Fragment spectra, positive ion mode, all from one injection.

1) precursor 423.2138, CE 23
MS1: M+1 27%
strong (>30%): 423.2140 [precursor]
weak (<5%): 89.0597 133.0859 130.9691 283.1748 71.0856 [C5H11+] 200.0814 [C11H13NaO2+•] 118.9956 [CH4NaO5+] 326.1376
ID: Best ion formula, uncertain: C24H32NaO5+. This ion alone may not settle the call. Estimated probability 0.60. Elutes at 13.7 min.

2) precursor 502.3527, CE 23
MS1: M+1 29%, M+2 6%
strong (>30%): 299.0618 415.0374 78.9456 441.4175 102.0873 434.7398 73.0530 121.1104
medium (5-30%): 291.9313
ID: Reads as siloxane background ion. A better scan would help confirm this. Estimated probability 0.93. Elutes at 13.7 min.

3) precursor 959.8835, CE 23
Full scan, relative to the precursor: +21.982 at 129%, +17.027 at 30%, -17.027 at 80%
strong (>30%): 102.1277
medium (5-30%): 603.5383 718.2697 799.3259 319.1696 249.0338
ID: Best ion formula, uncertain: C61H116NO6+. The selected precursor is its M+1 isotope peak. Estimated probability 0.85. Elutes at 13.7 min.

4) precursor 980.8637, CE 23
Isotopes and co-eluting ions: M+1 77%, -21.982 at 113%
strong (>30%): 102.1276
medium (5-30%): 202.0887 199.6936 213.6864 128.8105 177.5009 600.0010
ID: Best ion formula, uncertain: C63H114NO6+. Estimated probability 0.79. Elutes at 13.7 min.

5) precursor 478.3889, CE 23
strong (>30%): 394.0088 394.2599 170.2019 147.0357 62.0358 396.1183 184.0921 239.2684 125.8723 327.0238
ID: Best ion formula, uncertain: C29H52NO4+. A better scan would help confirm this. Some main peaks are unassigned, so the spectrum may be mixed. The spectrum may be mixed. Elutes at 13.7 min.

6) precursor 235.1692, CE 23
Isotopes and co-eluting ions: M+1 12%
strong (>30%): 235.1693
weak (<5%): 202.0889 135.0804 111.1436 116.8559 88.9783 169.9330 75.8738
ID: The ion is C15H23O2+. A better scan would help confirm this. Elutes at 13.7 min.

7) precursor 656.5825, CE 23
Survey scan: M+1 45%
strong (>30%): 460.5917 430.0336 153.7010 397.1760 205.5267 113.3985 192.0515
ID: Best ion formula, uncertain: C39H78NO6+. A better scan would help confirm this. Some main peaks are unassigned, so the spectrum may be mixed. Elutes at 13.7 min.

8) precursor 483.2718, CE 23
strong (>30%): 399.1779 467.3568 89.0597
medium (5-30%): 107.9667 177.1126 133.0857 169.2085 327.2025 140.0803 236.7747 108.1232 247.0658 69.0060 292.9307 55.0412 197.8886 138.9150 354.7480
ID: Unknown. Elutes at 13.7 min.

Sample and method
Organism: Homo sapiens
Acquired on: Thermo Orbitrap Exploris 240
This injection: time: 48 hours post infection; material: cultured fibroblast cells; strain: HFF-hTERT fibroblasts; treatment: HCMV infection (TB40/E-GFP); chromatography: Reversed phase; Phenomenex Kinetex C18 (100 x 2.1mm,2.6um); sample source: Primary human fibroblast cells (HFF)
Study: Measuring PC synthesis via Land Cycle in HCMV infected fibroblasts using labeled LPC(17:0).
